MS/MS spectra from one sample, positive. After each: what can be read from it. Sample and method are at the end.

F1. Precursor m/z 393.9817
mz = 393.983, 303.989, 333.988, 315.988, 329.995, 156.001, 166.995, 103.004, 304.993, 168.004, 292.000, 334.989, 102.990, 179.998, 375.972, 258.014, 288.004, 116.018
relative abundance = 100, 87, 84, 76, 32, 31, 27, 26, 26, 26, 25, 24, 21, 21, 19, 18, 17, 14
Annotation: Neutral losses: H2O to 375.972. Retention 3.2 min.

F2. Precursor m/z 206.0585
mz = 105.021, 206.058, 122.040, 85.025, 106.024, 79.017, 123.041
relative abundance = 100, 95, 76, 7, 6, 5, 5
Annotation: Formula candidates: C6H12N3O3S+, score 0.35. Retention 3.3 min.

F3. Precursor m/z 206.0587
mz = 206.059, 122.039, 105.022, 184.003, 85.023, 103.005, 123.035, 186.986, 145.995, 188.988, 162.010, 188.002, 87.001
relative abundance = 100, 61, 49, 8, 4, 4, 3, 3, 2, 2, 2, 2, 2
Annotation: Formula candidates: C6H12N3O3S+, score 0.22. Retention 3.3 min.

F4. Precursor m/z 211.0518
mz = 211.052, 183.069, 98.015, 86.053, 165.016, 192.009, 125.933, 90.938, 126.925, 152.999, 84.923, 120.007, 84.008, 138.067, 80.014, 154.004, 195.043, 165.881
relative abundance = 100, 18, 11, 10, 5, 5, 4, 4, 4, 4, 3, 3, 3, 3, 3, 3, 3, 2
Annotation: Low-mass fragments fit 84.008 C3H2NO2+. Retention 3.7 min.

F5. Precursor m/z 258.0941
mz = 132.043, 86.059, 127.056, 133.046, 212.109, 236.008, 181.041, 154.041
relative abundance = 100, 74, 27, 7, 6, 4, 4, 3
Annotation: Formula candidates: C15H16NOS+, score 0.74. Top candidate: [M+H]+ of C15H15NOS. Assuming C15H16NOS+: peaks explained: 212.109 C14H14NO+, 132.043 C8H6NO+, 127.056 C7H11S+, 86.059 C4H8NO+. Retention 3.8 min.

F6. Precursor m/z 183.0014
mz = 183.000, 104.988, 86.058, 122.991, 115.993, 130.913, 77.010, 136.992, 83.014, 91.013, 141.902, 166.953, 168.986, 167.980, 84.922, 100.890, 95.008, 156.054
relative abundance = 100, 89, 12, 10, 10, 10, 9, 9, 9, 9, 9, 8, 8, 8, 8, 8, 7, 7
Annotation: Reads as inorganic or metal-containing ion. A better scan would help confirm this. Retention 3.9 min.

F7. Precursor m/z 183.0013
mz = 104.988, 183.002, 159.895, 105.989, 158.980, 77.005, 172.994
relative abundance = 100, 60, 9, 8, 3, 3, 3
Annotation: Reads as inorganic or metal-containing ion. A better scan would help confirm this. Retention 3.9 min.

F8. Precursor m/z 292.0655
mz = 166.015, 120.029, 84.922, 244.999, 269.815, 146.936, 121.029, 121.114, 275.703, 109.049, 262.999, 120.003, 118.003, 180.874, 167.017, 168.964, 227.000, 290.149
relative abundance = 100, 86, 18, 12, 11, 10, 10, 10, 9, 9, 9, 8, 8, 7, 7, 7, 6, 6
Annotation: Formula candidates: C14H14NO4S+, score 0.15. Retention 3.9 min.

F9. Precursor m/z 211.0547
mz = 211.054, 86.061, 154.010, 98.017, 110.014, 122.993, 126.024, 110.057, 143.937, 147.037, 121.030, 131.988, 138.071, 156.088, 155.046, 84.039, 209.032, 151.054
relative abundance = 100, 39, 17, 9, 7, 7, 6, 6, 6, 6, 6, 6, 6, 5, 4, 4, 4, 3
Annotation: Neutral losses: CH2O2 + H2O to 147.037. Low-mass fragments fit 86.061 C4H8NO+. Retention 4.0 min.

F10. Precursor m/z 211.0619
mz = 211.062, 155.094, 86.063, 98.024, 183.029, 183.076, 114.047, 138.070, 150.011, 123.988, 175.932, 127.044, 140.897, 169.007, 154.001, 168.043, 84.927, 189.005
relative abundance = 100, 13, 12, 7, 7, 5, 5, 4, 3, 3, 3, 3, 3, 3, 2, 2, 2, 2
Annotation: Neutral losses: C2H4 to 183.029. Retention 4.5 min.

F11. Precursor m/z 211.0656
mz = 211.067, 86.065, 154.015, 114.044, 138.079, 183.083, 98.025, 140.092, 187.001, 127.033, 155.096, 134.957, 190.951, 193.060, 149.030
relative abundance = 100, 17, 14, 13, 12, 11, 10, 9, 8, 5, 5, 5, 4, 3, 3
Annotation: Low-mass fragments fit 140.092 C5H10N5+. Retention 4.8 min.

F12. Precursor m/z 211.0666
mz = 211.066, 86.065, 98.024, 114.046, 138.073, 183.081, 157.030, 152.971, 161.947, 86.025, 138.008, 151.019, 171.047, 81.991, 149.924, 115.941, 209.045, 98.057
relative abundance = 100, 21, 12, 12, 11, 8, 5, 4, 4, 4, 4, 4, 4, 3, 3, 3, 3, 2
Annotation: Unassigned. Retention 4.8 min.

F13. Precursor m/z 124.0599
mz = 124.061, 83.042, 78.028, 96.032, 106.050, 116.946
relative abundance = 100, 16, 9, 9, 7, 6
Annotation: Ion formula probably C3H10NO4+. A better scan would help confirm this. Retention 7.0 min.

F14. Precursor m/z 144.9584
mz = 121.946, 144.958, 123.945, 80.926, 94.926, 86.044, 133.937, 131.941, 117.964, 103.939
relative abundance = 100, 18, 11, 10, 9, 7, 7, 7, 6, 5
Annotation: Reads as inorganic or metal-containing ion. Retention 7.7 min.

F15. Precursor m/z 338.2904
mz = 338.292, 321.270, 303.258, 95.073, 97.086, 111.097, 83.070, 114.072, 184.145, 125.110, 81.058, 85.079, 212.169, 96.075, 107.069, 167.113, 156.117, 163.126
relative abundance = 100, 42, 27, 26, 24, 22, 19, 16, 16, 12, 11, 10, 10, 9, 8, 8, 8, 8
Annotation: Low-mass fragments fit 107.069 C4H11O3+. Retention 7.8 min.

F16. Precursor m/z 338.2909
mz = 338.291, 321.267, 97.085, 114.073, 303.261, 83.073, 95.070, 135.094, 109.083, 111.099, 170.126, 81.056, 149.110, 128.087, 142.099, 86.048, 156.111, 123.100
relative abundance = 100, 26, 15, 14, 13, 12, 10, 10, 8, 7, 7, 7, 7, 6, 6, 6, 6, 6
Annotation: Unknown. Retention 7.9 min.

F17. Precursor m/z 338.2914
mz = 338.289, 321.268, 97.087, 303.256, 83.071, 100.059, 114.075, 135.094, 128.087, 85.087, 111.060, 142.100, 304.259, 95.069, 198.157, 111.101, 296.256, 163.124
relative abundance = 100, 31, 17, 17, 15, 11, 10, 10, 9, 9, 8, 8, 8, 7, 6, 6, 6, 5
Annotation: Unknown. Retention 7.9 min.

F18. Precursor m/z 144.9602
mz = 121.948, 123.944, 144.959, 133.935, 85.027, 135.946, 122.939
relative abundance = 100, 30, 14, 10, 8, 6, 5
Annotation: Reads as inorganic or metal-containing ion. Retention 7.9 min.

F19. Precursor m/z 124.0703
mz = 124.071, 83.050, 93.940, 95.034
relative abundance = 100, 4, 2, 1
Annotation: Ion formula probably C2H10N3O3+. A better scan would help confirm this. Retention 8.2 min.

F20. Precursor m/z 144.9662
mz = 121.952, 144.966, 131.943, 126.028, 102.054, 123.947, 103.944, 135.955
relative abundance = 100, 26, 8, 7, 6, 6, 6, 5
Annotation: Reads as inorganic or metal-containing ion. Retention 8.5 min.

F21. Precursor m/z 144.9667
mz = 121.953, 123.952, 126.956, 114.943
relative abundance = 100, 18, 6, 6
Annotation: Reads as inorganic or metal-containing ion. A better scan would help confirm this. Retention 8.5 min.

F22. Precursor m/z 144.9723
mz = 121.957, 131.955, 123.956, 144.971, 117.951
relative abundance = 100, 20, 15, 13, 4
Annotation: Reads as inorganic or metal-containing ion. Retention 9.0 min.

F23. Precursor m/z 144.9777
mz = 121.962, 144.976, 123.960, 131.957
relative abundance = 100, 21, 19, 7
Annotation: Reads as inorganic or metal-containing ion. A better scan would help confirm this. Retention 9.6 min.

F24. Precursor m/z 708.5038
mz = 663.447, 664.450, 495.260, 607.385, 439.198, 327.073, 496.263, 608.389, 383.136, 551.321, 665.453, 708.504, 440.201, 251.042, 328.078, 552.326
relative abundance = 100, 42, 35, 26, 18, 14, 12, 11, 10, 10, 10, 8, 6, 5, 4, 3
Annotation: Neutral losses: C2H7N to 663.447. Formula candidates: C40H70NO9+, score 0.19. Retention 9.9 min.

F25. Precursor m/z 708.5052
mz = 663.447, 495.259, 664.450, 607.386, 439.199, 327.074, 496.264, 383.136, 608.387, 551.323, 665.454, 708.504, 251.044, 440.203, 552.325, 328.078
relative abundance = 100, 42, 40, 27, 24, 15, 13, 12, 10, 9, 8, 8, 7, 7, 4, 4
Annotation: Neutral losses: C2H7N to 663.447. Formula candidates: C40H70NO9+, score 0.19. Retention 9.9 min.

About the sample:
MS platform: maXis 4G
Run details: run type: blank
Title: AMG Bloom Attack
